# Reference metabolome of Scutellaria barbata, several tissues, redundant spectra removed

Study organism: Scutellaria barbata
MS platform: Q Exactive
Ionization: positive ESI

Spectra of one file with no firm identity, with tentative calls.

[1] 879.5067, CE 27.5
**+++ above 33% of base peak** 879.5063 [precursor]
**+ below 8%** 61.0293 [C2H5O2+],67.0550 [C5H7+],69.0343 [C4H5O+],69.0707 [C5H9+],73.0291 [C3H5O2+],79.0549 [C6H7+],81.0342 [C5H5O+],81.0706 [C6H9+],83.0497 [C5H7O+],83.0861 [C6H11+],85.0288 [C4H5O2+],91.0397 [C3H7O3+],91.0548 [C7H7+],93.0703 [C7H9+],95.0498 [C6H7O+],95.0860 [C7H11+],97.0288 [C5H5O2+],97.1016 [C7H13+],101.0239 [C4H5O3+],105.0705 [C8H9+],107.0857 [C8H11+],109.1018 [C8H13+],119.0859 [C9H11+],121.0286 [C7H5O2+],121.1017 [C9H13+],124.0396,131.0860 [C10H11+],243.0836 [C9H16NaO6+],302.3064,303.3102,333.2039 [C18H30NaO4+],351.2158 [C18H32NaO5+],407.2441 [C23H35O6+],551.2834 [C27H44NaO10+],569.2920 [C27H46NaO11+]
Annotation?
Ion C45H76NaO15+, likely [M+Na]+ of C45H76O15; structure open.

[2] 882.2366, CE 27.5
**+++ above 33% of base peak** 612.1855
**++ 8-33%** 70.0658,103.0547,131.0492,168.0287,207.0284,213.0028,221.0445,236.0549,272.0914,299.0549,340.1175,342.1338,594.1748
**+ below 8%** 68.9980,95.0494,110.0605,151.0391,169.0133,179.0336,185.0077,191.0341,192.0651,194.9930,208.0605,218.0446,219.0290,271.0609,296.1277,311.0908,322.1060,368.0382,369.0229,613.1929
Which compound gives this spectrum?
Low-mass fragments fit 110.0605 C6H8NO+, 103.0547 C8H7+. No confident formula. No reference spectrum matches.

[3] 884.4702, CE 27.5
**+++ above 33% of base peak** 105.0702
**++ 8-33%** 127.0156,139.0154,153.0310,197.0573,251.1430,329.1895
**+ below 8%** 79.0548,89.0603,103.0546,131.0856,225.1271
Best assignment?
Low-mass fragments fit 131.0856 C10H11+, 105.0702 C8H9+, 103.0546 C8H7+, 79.0548 C6H7+. No confident formula. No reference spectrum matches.

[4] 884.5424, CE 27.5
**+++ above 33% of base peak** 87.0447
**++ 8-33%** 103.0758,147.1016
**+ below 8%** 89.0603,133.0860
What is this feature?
Low-mass fragments fit 147.1016 C7H15O3+, 103.0758 C5H11O2+, 89.0603 C4H9O2+, 87.0447 C4H7O2+. No confident formula. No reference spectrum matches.

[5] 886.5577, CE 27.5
**+++ above 33% of base peak** 89.0602 [C4H9O2+],103.0757 [C5H11O2+],133.0860 [C6H13O3+],147.1015 [C7H15O3+]
**++ 8-33%** 86.0970,87.0446 [C4H7O2+],117.0913 [C6H13O2+],177.1121 [C8H17O4+]
**+ below 8%** 73.0291 [C3H5O2+],73.0655 [C4H9O+],131.0705 [C6H11O3+],175.0968 [C8H15O4+]
What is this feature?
Ion C39H84NO20+, likely [M+NH4]+ of C39H80O20; structure open. Class: Organooxygen compounds.
Candidates for C39H80O20 [M+NH4]+, with the chance of each: COCCOCCOCCOCCOCCOCCOCCOCCOCCOCCOCCOCCOCCOCCOCCOCCOCCOCCOCCO 0.49; other 0.51

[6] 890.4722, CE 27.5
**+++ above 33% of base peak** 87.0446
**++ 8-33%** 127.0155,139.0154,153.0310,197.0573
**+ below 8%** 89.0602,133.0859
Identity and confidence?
Low-mass fragments fit 89.0602 C4H9O2+, 87.0446 C4H7O2+. No confident formula. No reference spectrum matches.

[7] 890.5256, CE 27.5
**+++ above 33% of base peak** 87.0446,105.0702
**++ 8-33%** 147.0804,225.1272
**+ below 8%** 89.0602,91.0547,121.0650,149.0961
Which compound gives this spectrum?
Low-mass fragments fit 121.0650 C8H9O+, 105.0702 C8H9+, 91.0547 C7H7+, 87.0446 C4H7O2+. No confident formula. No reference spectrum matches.

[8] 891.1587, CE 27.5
**+++ above 33% of base peak** 339.9890,344.0201,357.9994,359.0435 [C8H16NaO14+],362.0306,607.0907 [C24H24NaO17+]
**++ 8-33%** 307.9975,326.0091,341.0325 [C8H14NaO13+],377.0542 [C8H18NaO15+],625.1014 [C24H26NaO18+]
**+ below 8%** 311.9941,323.0212,330.0044,367.0366,382.0595,608.0955,648.1163
What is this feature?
Ion formula probably C40H36NaO22+. Class: Tannins.
